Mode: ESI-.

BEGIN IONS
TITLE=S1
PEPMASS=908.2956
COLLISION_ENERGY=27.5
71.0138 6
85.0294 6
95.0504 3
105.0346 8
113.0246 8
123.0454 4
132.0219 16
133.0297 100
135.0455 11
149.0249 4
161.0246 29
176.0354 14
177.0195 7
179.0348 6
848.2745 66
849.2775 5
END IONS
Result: Neutral losses: C2H4O2 to 848.2745. By mass alone: 113.0246 C5H5O3-, 85.0294 C4H5O2-, 71.0138 C3H3O2-.

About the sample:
Species named by the depositors: Leonurus japonicus
Instrument: Q Exactive
Project: Reference metabolome of Leonurus japonicus, several tissues, redundant spectra removed
